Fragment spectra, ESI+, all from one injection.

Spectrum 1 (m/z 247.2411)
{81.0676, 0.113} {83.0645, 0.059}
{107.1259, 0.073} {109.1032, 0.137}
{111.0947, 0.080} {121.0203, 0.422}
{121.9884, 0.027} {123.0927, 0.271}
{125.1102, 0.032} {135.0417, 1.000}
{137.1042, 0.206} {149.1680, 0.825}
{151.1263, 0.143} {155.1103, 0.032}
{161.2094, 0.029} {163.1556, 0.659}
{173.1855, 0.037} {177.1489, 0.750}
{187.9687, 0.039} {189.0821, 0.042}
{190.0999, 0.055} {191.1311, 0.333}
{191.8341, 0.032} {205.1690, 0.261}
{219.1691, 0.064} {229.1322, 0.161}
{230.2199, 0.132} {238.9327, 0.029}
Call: Ion formula C18H31+; adduct and structure open. This scan alone may not settle the call. Much of the strong signal is not assigned to this ion. Elutes at 2207 s.

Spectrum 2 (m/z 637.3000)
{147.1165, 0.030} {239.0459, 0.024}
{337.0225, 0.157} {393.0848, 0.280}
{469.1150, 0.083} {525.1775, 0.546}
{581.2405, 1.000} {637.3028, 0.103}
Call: Precursor loses C4H8 to 581.2405. Candidate ion formulas, none certain: C27H50NaO15+ (100% of fragment height). If right, neutral C27H50O15, [M+Na]+. Under C27H50NaO15+: main product ions: 581.2405 C23H42NaO15+, 525.1775 C19H34NaO15+. Elutes at 2262 s.

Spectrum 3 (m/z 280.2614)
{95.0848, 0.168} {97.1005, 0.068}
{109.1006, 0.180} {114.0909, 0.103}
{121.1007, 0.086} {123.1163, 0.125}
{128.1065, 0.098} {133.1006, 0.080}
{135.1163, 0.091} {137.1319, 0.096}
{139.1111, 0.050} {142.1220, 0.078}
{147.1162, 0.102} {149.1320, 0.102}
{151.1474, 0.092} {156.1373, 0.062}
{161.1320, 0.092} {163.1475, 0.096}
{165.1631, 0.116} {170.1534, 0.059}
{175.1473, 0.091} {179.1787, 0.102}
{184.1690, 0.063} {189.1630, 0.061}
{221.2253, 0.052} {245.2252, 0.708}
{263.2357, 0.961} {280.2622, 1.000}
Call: Precursor loses NH3 to 263.2357, H2O + NH3 to 245.2252. Assigned ions: 263.2357 C18H31O+, 245.2252 C18H29+, 165.1631 C12H21+, 123.1163 C9H15+, 109.1006 C8H13+, 95.0848 C7H11+. Tentatively the lipid FA 18:2 amide (C18H33NO, [M+H]+). (p = 0.66). Elutes at 2310 s.

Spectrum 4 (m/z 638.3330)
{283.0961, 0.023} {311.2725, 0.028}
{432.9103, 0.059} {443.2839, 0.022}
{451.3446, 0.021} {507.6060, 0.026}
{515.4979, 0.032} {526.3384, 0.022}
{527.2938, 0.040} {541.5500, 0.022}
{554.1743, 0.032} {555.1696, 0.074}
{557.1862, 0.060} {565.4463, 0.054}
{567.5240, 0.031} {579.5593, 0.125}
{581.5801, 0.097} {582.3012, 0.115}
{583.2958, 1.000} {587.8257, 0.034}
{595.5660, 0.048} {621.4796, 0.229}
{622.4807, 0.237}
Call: Ion formula probably C33H54NO7P2+. Another ion of the same compound would help confirm this. (p = 0.82). Elutes at 2317 s.

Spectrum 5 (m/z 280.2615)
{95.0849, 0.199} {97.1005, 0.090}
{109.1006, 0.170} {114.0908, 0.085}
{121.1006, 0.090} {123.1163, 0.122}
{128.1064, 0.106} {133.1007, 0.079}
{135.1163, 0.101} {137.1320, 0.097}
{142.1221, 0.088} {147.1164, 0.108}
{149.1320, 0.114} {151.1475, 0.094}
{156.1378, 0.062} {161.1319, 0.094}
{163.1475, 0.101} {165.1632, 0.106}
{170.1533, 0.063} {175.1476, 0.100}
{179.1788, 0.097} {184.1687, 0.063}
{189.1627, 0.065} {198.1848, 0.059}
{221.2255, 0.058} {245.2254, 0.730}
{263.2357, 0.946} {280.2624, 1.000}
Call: Precursor loses NH3 to 263.2357, H2O + NH3 to 245.2254. Fragment formulas: 263.2357 C18H31O+, 245.2254 C18H29+, 149.1320 C11H17+, 123.1163 C9H15+, 109.1006 C8H13+, 95.0849 C7H11+. Tentatively the lipid FA 18:2 amide (C18H33NO, [M+H]+). (p = 0.68). Elutes at 2438 s.

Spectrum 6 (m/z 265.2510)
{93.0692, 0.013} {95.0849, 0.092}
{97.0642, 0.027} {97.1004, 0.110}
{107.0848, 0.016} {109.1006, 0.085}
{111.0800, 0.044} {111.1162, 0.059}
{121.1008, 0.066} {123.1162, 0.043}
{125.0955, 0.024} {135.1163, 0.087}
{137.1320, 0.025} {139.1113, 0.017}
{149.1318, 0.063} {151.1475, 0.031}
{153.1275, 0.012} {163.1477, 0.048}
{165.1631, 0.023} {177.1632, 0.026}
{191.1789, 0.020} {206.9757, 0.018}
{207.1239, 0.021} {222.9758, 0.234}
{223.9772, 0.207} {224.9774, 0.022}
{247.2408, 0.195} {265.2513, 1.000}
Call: Precursor loses H2O to 247.2408. Fragments: 247.2408 C18H31+, 135.1163 C10H15+, 97.1004 C7H13+, 95.0849 C7H11+. Ion formula C18H33O+; adduct and structure open. (p = 1.00). Elutes at 2472 s.

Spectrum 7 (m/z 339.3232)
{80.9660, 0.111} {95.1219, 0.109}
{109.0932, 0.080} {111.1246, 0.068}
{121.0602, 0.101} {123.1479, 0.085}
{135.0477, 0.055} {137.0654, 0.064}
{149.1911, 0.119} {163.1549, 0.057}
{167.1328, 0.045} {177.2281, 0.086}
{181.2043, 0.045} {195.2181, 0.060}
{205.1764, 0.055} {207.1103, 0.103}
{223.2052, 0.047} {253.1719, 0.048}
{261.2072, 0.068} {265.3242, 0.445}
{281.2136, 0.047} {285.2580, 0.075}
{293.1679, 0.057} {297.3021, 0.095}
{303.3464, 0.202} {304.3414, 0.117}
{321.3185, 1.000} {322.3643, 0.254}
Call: Ion formula probably C22H43O2+. Much of the strong signal is not assigned to this ion. Elutes at 2552 s.

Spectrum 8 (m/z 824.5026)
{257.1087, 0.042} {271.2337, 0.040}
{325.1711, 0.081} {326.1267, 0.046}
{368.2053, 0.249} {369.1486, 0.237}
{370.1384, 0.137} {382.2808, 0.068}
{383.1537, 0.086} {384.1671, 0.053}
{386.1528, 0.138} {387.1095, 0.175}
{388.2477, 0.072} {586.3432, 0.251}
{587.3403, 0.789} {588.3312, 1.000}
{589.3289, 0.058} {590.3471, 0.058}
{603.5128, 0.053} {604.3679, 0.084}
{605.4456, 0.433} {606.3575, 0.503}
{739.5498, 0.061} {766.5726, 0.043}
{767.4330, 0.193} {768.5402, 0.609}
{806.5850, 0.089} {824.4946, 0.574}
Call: Ion formula probably C48H69N3NaO7+. What was isolated is the M+2 isotope of that ion. (p = 0.71). Elutes at 2587 s.

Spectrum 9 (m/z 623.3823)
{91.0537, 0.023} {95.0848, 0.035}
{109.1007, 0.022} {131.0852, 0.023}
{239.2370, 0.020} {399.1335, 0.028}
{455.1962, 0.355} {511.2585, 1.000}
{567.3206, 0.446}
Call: Precursor loses C4H8 to 567.3206. Candidate ion formulas, none certain: C38H56O5P+ (98% of fragment height). Elutes at 2603 s.

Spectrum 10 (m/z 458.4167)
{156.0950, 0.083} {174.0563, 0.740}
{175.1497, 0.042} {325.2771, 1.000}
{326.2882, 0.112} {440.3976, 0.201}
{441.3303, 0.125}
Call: Ion formula C27H56NO4+; adduct and structure open. This scan alone may not settle the call. Much of the strong signal is not assigned to this ion. Elutes at 2653 s.

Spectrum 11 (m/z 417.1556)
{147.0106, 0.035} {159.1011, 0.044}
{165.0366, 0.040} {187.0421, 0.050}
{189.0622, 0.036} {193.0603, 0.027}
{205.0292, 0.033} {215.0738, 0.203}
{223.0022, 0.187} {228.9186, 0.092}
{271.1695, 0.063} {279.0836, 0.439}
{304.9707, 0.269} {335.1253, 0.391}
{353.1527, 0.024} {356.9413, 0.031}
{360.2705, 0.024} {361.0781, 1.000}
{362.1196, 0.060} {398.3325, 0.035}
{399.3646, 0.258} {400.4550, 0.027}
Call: Ion formula probably C19H31O6P2+. This scan alone may not settle the call. Much of the strong signal is not assigned to this ion. Elutes at 2688 s.

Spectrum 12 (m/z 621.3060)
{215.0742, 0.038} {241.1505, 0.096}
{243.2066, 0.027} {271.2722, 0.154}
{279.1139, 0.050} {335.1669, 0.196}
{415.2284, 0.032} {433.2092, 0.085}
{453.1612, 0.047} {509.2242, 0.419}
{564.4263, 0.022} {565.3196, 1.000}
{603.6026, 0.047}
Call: Likely formula C33H50O7P2 ([M+H]+, ion C33H51O7P2+). This scan alone may not settle the call. (p = 0.89). Elutes at 2732 s.
Chance of each structure for C33H50O7P2 [M+H]+: CC(C)(C)c1ccc(OP2OCC3(CO2)COP(=O)(Oc2ccc(C(C)(C)C)cc2C(C)(C)C)OC3)c(C(C)(C)C)c1, p=29%; CC(C)(C)c1ccc(OP2(=O)OCC3(CO2)COP(=O)(c2ccc(C(C)(C)C)cc2C(C)(C)C)OC3)c(C(C)(C)C)c1 (in silico), p=3%; something else, p=68%

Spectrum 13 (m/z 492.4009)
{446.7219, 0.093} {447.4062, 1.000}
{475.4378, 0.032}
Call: Candidate ion formulas, none certain: C30H54NO4+ (61% of fragment height). Elutes at 2783 s.

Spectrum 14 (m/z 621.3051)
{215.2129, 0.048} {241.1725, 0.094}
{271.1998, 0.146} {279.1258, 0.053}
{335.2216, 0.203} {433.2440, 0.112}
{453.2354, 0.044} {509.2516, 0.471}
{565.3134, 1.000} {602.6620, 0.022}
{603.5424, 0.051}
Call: Ion formula C33H51O7P2+; adduct and structure open. This scan alone may not settle the call. Much of the strong signal is not assigned to this ion. Elutes at 2795 s.

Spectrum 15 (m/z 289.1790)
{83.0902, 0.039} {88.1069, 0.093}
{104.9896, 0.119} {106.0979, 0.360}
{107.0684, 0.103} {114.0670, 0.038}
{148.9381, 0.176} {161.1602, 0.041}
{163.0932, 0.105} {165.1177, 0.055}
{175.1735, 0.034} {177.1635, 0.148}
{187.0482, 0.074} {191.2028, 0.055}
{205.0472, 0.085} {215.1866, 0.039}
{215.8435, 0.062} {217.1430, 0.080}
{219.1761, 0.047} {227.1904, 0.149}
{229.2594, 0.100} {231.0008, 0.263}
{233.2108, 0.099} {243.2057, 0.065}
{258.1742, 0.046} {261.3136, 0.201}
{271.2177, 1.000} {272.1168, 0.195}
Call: Ion formula probably C18H25O3+. This scan alone may not settle the call. Much of the strong signal is not assigned to this ion. Elutes at 2798 s.

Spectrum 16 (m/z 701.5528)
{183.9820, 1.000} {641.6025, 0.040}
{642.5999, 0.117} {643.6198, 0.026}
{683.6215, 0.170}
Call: Ion formula probably C39H78N2O6P+. This scan alone may not settle the call. Much of the strong signal is not assigned to this ion. Elutes at 2832 s.

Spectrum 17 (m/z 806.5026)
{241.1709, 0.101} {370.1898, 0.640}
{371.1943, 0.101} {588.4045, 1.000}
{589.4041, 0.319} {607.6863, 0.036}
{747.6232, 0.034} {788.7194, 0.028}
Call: Likely formula C48H69N3O6 ([M+Na]+, ion C48H69N3NaO6+). Likely class: Benzene and substituted derivatives. This scan alone may not settle the call. (p = 0.75). Elutes at 2849 s.
Chance of each structure for C48H69N3O6 [M+Na]+: Irganox 3114, CC(C)(C)c1cc(Cn2c(=O)n(Cc3cc(C(C)(C)C)c(O)c(C(C)(C)C)c3)c(=O)n(Cc3cc(C(C)(C)C)c(O)c(C(C)(C)C)c3)c2=O)cc(C(C)(C)C)c1O, p=30%; something else, p=70%

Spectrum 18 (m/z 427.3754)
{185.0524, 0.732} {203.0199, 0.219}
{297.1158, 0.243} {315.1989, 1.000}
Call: Ion formula C26H51O4+; adduct and structure open. This scan alone may not settle the call. Much of the strong signal is not assigned to this ion. Elutes at 2873 s.

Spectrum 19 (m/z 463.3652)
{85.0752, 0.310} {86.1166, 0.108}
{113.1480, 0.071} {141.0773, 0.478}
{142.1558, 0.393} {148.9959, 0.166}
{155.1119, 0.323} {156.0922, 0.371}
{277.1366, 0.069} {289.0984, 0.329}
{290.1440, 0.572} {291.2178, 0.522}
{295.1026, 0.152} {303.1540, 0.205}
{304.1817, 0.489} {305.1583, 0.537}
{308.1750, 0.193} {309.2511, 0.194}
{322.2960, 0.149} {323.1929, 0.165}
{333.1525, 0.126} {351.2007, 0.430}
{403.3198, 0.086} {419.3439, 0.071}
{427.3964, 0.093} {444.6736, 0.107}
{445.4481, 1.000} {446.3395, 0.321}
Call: Precursor loses NH3 to 446.3395. Fragments with one fitting formula: 85.0752 C4H9N2+. Elutes at 2945 s.

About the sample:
Source: Homo sapiens
Instrument: LTQ Orbitrap Velos
Preparation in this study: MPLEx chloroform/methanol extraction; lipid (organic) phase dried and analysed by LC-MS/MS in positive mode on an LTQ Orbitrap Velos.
This injection: material: Calu-3 2B4 cells; method: lipidomics, positive mode; treatment: MERS-CoV expressing RFP infection; time: 18 hours
Project: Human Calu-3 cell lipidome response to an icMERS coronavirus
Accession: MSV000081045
